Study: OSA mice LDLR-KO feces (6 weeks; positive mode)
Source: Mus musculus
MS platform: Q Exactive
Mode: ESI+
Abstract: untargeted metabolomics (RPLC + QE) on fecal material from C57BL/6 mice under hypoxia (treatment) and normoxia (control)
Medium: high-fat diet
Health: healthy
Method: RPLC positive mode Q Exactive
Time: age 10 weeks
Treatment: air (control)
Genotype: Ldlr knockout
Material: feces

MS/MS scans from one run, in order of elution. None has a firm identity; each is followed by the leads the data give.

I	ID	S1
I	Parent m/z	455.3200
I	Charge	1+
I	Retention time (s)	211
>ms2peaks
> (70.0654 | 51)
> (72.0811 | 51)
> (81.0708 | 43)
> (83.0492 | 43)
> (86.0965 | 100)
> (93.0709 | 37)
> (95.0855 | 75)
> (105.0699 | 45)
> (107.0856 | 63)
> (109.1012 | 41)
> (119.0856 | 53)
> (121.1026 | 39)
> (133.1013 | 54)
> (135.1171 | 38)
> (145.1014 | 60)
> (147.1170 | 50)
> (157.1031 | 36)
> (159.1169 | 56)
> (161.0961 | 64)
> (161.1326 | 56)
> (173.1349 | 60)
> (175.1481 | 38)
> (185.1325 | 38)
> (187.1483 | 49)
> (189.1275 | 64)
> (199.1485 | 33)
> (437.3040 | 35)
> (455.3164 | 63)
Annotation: Low-mass fragments fit 161.1326 C12H17+, 159.1169 C12H15+, 147.1170 C11H15+, 145.1014 C11H13+, 135.1171 C10H15+, 133.1013 C10H13+, 119.0856 C9H11+, 109.1012 C8H13+, 107.0856 C8H11+, 105.0699 C8H9+, 95.0855 C7H11+, 93.0709 C7H9+, 86.0965 C5H12N+, 81.0708 C6H9+, 72.0811 C4H10N+, 70.0654 C4H8N+.

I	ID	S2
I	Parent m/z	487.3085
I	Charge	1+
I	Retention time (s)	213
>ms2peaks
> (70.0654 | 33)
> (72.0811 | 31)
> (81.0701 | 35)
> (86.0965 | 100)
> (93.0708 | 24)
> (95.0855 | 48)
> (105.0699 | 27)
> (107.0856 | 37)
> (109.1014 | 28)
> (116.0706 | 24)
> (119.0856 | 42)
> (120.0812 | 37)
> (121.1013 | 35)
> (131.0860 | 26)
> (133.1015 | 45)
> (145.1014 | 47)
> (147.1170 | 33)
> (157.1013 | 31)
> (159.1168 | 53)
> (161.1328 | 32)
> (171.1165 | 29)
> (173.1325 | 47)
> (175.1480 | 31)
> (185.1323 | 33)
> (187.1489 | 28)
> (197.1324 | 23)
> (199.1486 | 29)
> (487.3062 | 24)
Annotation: Low-mass fragments fit 173.1325 C13H17+, 161.1328 C12H17+, 159.1168 C12H15+, 157.1013 C12H13+, 147.1170 C11H15+, 145.1014 C11H13+, 133.1015 C10H13+, 131.0860 C10H11+, 121.1013 C9H13+, 120.0812 C8H10N+, 119.0856 C9H11+, 116.0706 C5H10NO2+, 109.1014 C8H13+, 107.0856 C8H11+, 105.0699 C8H9+, 95.0855 C7H11+, 93.0708 C7H9+, 86.0965 C5H12N+, 81.0701 C6H9+, 72.0811 C4H10N+, 70.0654 C4H8N+.

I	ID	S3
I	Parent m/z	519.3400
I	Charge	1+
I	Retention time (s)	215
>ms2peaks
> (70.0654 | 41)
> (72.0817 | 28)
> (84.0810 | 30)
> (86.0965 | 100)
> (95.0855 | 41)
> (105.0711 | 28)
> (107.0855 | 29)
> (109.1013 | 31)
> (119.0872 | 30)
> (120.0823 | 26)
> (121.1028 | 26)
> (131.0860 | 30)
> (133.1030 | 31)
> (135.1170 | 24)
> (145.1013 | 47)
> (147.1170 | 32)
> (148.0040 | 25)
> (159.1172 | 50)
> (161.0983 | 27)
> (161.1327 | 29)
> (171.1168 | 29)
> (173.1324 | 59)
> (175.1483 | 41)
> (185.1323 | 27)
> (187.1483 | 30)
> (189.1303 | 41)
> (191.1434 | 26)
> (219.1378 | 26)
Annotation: Low-mass fragments fit 173.1324 C13H17+, 171.1168 C13H15+, 161.1327 C12H17+, 159.1172 C12H15+, 147.1170 C11H15+, 145.1013 C11H13+, 135.1170 C10H15+, 131.0860 C10H11+, 109.1013 C8H13+, 107.0855 C8H11+, 105.0711 C8H9+, 95.0855 C7H11+, 86.0965 C5H12N+, 84.0810 C5H10N+, 72.0817 C4H10N+, 70.0654 C4H8N+.

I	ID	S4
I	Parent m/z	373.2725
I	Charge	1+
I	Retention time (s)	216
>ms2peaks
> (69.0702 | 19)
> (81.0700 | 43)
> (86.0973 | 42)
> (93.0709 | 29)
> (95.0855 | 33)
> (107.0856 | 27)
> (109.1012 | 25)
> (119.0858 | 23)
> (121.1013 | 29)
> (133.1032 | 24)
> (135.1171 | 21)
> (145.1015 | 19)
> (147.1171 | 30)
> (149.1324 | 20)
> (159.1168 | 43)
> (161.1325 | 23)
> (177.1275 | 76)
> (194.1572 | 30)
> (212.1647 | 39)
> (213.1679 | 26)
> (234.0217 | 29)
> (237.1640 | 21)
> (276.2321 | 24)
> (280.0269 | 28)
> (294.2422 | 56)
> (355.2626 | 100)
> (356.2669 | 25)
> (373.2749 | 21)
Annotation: Losses from the precursor: H2O to 355.2626. Low-mass fragments fit 161.1325 C12H17+, 159.1168 C12H15+, 149.1324 C11H17+, 147.1171 C11H15+, 145.1015 C11H13+, 135.1171 C10H15+, 121.1013 C9H13+, 119.0858 C9H11+, 109.1012 C8H13+, 107.0856 C8H11+, 95.0855 C7H11+, 93.0709 C7H9+, 86.0973 C5H12N+, 81.0700 C6H9+, 69.0702 C5H9+.

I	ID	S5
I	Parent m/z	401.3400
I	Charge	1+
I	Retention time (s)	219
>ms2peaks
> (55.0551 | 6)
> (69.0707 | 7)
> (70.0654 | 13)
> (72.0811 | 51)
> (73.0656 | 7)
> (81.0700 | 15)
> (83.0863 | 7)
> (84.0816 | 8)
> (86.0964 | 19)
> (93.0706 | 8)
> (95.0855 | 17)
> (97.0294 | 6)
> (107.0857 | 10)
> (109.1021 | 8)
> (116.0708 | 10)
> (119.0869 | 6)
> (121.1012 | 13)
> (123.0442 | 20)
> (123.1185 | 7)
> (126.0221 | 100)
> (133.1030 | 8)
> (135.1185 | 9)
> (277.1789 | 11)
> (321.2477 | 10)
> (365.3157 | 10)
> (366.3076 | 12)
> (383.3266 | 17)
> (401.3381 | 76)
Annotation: Low-mass fragments fit 121.1012 C9H13+, 119.0869 C9H11+, 116.0708 C5H10NO2+, 109.1021 C8H13+, 107.0857 C8H11+, 97.0294 C5H5O2+, 95.0855 C7H11+, 93.0706 C7H9+, 86.0964 C5H12N+, 84.0816 C5H10N+, 83.0863 C6H11+, 81.0700 C6H9+, 73.0656 C4H9O+, 72.0811 C4H10N+, 70.0654 C4H8N+, 69.0707 C5H9+, 55.0551 C4H7+.

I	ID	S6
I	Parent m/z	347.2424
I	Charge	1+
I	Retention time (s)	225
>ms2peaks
> (67.0546 | 11) = C5H7+
> (69.0702 | 7) = C5H9+
> (81.0700 | 23) = C6H9+
> (93.0699 | 11) = C7H9+
> (95.0855 | 20) = C7H11+
> (107.0856 | 12) = C8H11+
> (109.1013 | 19) = C8H13+
> (119.0857 | 10) = C9H11+
> (121.1013 | 21) = C9H13+
> (131.0857 | 8) = C10H11+
> (133.1014 | 16) = C10H13+
> (135.1169 | 8) = C10H15+
> (145.1013 | 9) = C11H13+
> (147.1170 | 11) = C11H15+
> (149.0961 | 9) = C10H13O+
> (153.0910 | 11) = C9H13O2+
> (159.1168 | 8) = C12H15+
> (167.1066 | 12) = C10H15O2+
> (171.1167 | 9) = C13H15+
> (173.1323 | 7) = C13H17+
> (239.1791 | 8)
> (257.1895 | 24) = C18H25O+
> (265.2159 | 9) = C17H29O2+
> (275.2000 | 73) = C18H27O2+
> (276.2032 | 18)
> (293.2104 | 100) = C18H29O3+
> (294.2137 | 25)
> (311.2204 | 10) = C18H31O4+
Annotation: Likely formula C18H34O6 ([M+H]+, ion C18H35O6+). Class: Fatty Acyls.
Structure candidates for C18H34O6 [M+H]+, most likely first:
  Phloionic acid, O=C(O)CCCCCCCC(O)C(O)CCCCCCCC(=O)O, p=0.30
  not listed, p=0.70

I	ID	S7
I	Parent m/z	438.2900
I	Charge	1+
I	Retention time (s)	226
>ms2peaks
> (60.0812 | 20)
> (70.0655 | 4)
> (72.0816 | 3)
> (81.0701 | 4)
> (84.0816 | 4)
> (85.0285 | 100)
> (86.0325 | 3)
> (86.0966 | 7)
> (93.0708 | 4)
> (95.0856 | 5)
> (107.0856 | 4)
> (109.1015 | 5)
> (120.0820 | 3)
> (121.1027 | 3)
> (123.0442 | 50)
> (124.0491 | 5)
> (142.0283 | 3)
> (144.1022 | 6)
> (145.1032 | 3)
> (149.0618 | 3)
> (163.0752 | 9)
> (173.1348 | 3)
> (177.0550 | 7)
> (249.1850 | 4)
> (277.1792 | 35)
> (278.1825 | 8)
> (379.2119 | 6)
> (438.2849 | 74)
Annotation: Low-mass fragments fit 109.1015 C8H13+, 95.0856 C7H11+, 86.0966 C5H12N+, 85.0285 C4H5O2+, 60.0812 C3H10N+.

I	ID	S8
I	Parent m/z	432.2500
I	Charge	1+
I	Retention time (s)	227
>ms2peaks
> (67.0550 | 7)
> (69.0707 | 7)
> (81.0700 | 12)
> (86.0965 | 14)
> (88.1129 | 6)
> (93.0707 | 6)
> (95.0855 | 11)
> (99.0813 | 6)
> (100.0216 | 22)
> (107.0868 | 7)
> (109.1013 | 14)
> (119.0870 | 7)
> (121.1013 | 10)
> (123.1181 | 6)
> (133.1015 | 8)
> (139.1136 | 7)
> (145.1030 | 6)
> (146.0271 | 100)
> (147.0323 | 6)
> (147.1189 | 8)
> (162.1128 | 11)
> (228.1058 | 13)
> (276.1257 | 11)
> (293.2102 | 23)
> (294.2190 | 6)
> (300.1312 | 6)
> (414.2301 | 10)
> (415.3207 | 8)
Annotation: Low-mass fragments fit 133.1015 C10H13+, 123.1181 C9H15+, 121.1013 C9H13+, 109.1013 C8H13+, 107.0868 C8H11+, 99.0813 C6H11O+, 95.0855 C7H11+, 93.0707 C7H9+, 88.1129 C5H14N+, 86.0965 C5H12N+, 81.0700 C6H9+, 69.0707 C5H9+, 67.0550 C5H7+.

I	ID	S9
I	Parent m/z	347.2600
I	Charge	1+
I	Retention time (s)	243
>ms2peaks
> (67.0546 | 22) = C5H7+
> (69.0702 | 23) = C5H9+
> (81.0700 | 76) = C6H9+
> (93.0699 | 34) = C7H9+
> (95.0855 | 39) = C7H11+
> (107.0855 | 39) = C8H11+
> (109.1012 | 43) = C8H13+
> (119.0855 | 30) = C9H11+
> (121.1013 | 65) = C9H13+
> (133.0650 | 45) = C9H9O+
> (133.1013 | 28) = C10H13+
> (135.1169 | 47) = C10H15+
> (147.1169 | 35) = C11H15+
> (149.1327 | 29) = C11H17+
> (161.1325 | 50) = C12H17+
> (175.1482 | 31) = C13H19+
> (193.1227 | 35) = C12H17O2+
> (255.1780 | 69)
> (255.2143 | 64)
> (277.2156 | 61) = C18H29O2+
> (285.1839 | 63) = C19H25O2+
> (295.2263 | 79) = C18H31O3+
> (301.1790 | 89)
> (303.1945 | 21) = C19H27O3+
> (329.1747 | 100)
> (329.2469 | 83) = C22H33O2+
> (330.1758 | 25)
> (331.1893 | 46)
Annotation: Tentative composition C22H35O3+.

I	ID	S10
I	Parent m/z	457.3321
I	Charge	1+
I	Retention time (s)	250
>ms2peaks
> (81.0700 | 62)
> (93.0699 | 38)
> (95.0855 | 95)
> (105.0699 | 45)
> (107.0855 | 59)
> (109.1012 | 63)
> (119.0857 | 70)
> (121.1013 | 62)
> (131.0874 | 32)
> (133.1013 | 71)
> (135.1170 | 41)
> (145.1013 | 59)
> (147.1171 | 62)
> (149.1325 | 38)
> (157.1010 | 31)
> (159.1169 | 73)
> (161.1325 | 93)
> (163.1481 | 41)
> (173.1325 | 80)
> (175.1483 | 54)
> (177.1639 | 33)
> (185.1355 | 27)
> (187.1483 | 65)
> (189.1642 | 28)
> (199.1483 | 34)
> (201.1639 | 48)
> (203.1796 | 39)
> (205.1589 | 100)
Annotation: Low-mass fragments fit 173.1325 C13H17+, 163.1481 C12H19+, 161.1325 C12H17+, 159.1169 C12H15+, 157.1010 C12H13+, 149.1325 C11H17+, 147.1171 C11H15+, 145.1013 C11H13+, 135.1170 C10H15+, 133.1013 C10H13+, 121.1013 C9H13+, 119.0857 C9H11+, 109.1012 C8H13+, 107.0855 C8H11+, 105.0699 C8H9+, 95.0855 C7H11+, 93.0699 C7H9+, 81.0700 C6H9+.

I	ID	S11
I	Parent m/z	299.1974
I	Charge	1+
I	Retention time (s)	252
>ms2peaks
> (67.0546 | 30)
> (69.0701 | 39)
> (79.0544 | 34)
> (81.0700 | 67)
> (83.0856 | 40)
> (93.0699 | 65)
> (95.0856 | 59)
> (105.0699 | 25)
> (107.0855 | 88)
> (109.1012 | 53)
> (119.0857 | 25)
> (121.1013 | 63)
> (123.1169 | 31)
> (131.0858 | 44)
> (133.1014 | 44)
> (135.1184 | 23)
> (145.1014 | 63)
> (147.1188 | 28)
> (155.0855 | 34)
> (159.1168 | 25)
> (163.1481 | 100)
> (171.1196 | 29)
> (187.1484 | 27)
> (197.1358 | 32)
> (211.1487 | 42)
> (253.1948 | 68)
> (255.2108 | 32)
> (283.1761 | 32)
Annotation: Low-mass fragments fit 163.1481 C12H19+, 159.1168 C12H15+, 145.1014 C11H13+, 133.1014 C10H13+, 131.0858 C10H11+, 123.1169 C9H15+, 121.1013 C9H13+, 119.0857 C9H11+, 109.1012 C8H13+, 107.0855 C8H11+, 105.0699 C8H9+, 95.0856 C7H11+, 93.0699 C7H9+, 83.0856 C6H11+, 81.0700 C6H9+, 79.0544 C6H7+, 69.0701 C5H9+, 67.0546 C5H7+.

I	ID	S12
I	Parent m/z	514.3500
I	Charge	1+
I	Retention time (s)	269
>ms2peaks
> (81.0700 | 7) = C6H9+
> (93.0707 | 3) = C7H9+
> (95.0855 | 9) = C7H11+
> (105.0709 | 3) = C8H9+
> (107.0857 | 7) = C8H11+
> (109.1014 | 5) = C8H13+
> (119.0856 | 5) = C9H11+
> (121.1027 | 6)
> (126.0223 | 7)
> (133.1013 | 5) = C10H13+
> (135.1185 | 4)
> (145.1031 | 4)
> (147.1171 | 5) = C11H15+
> (149.1344 | 4)
> (159.1190 | 6)
> (161.1324 | 5) = C12H17+
> (163.1485 | 5) = C12H19+
> (173.1326 | 5) = C13H17+
> (175.1478 | 5) = C13H19+
> (185.1351 | 5)
> (187.1482 | 7) = C14H19+
> (199.1482 | 6) = C15H19+
> (245.1571 | 3)
> (319.2477 | 4) = C17H35O5+
> (337.2533 | 5) = C24H33O+
> (455.3240 | 3)
> (462.2678 | 11)
> (514.3534 | 100) = C31H48NO5+ precursor
Annotation: Tentative composition C31H48NO5+.

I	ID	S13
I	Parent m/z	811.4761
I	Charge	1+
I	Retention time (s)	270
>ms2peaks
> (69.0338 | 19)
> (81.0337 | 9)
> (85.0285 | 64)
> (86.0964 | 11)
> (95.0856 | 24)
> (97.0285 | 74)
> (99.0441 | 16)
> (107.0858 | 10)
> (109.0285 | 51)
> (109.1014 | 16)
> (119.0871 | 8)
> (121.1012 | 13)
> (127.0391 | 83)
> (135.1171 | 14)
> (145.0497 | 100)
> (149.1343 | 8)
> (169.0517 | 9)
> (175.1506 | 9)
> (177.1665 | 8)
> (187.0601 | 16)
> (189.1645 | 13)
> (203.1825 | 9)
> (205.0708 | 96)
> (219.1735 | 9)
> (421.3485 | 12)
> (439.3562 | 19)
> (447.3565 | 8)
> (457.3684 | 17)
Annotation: Low-mass fragments fit 135.1171 C10H15+, 121.1012 C9H13+, 109.1014 C8H13+, 107.0858 C8H11+, 95.0856 C7H11+, 86.0964 C5H12N+, 85.0285 C4H5O2+.

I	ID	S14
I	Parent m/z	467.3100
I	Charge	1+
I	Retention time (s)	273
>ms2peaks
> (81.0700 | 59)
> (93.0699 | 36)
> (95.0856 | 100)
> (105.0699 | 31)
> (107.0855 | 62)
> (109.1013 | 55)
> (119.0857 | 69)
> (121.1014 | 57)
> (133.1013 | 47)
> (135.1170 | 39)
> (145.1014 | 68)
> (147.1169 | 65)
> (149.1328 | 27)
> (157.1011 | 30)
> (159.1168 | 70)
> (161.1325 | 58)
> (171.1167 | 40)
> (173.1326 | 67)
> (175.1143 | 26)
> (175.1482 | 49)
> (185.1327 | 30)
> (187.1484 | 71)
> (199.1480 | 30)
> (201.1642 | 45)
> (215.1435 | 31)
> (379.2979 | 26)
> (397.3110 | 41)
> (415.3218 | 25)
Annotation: Low-mass fragments fit 173.1326 C13H17+, 161.1325 C12H17+, 159.1168 C12H15+, 157.1011 C12H13+, 149.1328 C11H17+, 147.1169 C11H15+, 145.1014 C11H13+, 135.1170 C10H15+, 133.1013 C10H13+, 121.1014 C9H13+, 119.0857 C9H11+, 109.1013 C8H13+, 107.0855 C8H11+, 105.0699 C8H9+, 95.0856 C7H11+, 93.0699 C7H9+, 81.0700 C6H9+. Formula candidates: C23H48O7P+, score 0.18.

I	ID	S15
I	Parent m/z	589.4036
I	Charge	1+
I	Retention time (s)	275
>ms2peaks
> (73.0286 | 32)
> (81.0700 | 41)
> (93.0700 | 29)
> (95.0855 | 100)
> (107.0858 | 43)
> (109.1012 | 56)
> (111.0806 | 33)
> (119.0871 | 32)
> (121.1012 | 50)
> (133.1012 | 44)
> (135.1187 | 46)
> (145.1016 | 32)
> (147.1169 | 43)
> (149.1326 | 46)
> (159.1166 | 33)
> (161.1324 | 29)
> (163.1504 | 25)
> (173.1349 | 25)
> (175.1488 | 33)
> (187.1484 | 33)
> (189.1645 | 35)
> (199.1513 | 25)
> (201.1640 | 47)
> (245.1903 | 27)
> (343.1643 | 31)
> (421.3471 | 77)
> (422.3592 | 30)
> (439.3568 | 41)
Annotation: Low-mass fragments fit 161.1324 C12H17+, 159.1166 C12H15+, 149.1326 C11H17+, 147.1169 C11H15+, 145.1016 C11H13+, 133.1012 C10H13+, 121.1012 C9H13+, 109.1012 C8H13+, 107.0858 C8H11+, 95.0855 C7H11+, 93.0700 C7H9+, 81.0700 C6H9+, 73.0286 C3H5O2+.

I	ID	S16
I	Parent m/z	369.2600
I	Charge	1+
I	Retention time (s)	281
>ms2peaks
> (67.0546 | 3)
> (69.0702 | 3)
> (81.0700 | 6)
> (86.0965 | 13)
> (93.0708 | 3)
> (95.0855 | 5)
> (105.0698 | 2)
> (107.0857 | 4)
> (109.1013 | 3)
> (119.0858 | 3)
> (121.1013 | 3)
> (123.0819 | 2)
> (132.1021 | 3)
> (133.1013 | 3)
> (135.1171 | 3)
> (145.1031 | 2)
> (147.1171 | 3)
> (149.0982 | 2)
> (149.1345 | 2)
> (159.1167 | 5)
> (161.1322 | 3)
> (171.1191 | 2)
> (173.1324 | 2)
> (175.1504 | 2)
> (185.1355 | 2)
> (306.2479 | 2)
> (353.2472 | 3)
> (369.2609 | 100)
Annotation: Low-mass fragments fit 173.1324 C13H17+, 159.1167 C12H15+, 147.1171 C11H15+, 135.1171 C10H15+, 133.1013 C10H13+, 121.1013 C9H13+, 119.0858 C9H11+, 109.1013 C8H13+, 107.0857 C8H11+, 105.0698 C8H9+, 95.0855 C7H11+, 93.0708 C7H9+, 86.0965 C5H12N+, 81.0700 C6H9+, 69.0702 C5H9+, 67.0546 C5H7+.

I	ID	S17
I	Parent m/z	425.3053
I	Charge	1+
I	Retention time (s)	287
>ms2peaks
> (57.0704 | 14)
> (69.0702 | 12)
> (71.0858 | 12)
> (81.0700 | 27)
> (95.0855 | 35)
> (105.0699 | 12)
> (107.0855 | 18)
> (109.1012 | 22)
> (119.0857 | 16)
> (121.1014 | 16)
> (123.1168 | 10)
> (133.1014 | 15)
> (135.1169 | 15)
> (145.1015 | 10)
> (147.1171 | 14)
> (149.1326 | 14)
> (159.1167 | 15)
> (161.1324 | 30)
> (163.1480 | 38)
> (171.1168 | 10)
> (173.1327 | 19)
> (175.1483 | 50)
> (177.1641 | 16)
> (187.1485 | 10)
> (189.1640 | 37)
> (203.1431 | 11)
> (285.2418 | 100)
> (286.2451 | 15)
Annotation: Formula candidates: C28H41O3+, score 0.71. Assuming C28H41O3+: fragment formulas: 285.2418 C17H33O3+, 203.1431 C14H19O+, 189.1640 C14H21+, 187.1485 C14H19+, 177.1641 C13H21+, 175.1483 C13H19+, 173.1327 C13H17+, 171.1168 C13H15+, 163.1480 C12H19+, 161.1324 C12H17+, 159.1167 C12H15+, 149.1326 C11H17+, 147.1171 C11H15+, 145.1015 C11H13+, 135.1169 C10H15+, 133.1014 C10H13+, 123.1168 C9H15+, 121.1014 C9H13+, 119.0857 C9H11+, 109.1012 C8H13+, 107.0855 C8H11+, 105.0699 C8H9+, 95.0855 C7H11+, 81.0700 C6H9+, 71.0858 C5H11+, 69.0702 C5H9+, 57.0704 C4H9+. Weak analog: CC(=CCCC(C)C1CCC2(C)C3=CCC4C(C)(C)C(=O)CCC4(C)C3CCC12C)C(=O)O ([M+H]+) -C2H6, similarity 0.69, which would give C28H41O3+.

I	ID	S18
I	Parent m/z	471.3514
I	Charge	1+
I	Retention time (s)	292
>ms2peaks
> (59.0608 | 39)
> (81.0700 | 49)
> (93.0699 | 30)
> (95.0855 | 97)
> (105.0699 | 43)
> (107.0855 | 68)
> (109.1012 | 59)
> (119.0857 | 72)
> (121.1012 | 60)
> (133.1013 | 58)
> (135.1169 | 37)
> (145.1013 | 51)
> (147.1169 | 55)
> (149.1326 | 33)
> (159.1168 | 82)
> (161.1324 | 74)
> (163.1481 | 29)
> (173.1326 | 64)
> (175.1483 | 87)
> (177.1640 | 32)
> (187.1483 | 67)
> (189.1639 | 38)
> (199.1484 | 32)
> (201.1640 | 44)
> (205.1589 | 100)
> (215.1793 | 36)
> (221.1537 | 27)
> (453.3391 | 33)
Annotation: Losses from the precursor: H2O to 453.3391. Low-mass fragments fit 173.1326 C13H17+, 163.1481 C12H19+, 161.1324 C12H17+, 159.1168 C12H15+, 149.1326 C11H17+, 147.1169 C11H15+, 145.1013 C11H13+, 135.1169 C10H15+, 133.1013 C10H13+, 121.1012 C9H13+, 119.0857 C9H11+, 109.1012 C8H13+, 107.0855 C8H11+, 105.0699 C8H9+, 95.0855 C7H11+, 93.0699 C7H9+, 81.0700 C6H9+, 59.0608 C2H7N2+. Formula candidates: C24H47N4O5+, score 0.13.

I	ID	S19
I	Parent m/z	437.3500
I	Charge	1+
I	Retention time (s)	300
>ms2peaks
> (70.0654 | 22) = C4H8N+
> (81.0700 | 29) = C6H9+
> (93.0699 | 14) = C7H9+
> (95.0855 | 37) = C7H11+
> (107.0856 | 19) = C8H11+
> (109.1013 | 33) = C8H13+
> (112.0870 | 13) = C5H10N3+
> (116.0721 | 20)
> (119.0871 | 22)
> (121.1028 | 24)
> (128.1074 | 13) = C7H14NO+
> (133.1016 | 20) = C10H13+
> (135.1172 | 17) = C10H15+
> (145.1013 | 14) = C11H13+
> (147.1189 | 17)
> (149.0961 | 36) = C10H13O+
> (158.0924 | 37) = C6H12N3O2+
> (159.1168 | 20) = C12H15+
> (161.1346 | 18)
> (173.1325 | 13) = C13H17+
> (175.1199 | 19) = C6H15N4O2+
> (175.1502 | 15)
> (177.1639 | 13) = C13H21+
> (185.1329 | 18) = C14H17+
> (187.1484 | 20) = C14H19+
> (201.1674 | 15)
> (421.3504 | 14)
> (437.3477 | 100) = C24H45N4O3+ precursor
Annotation: Likely the lipid FA 18:2 amide of arginine (C24H44N4O3, [M+H]+).
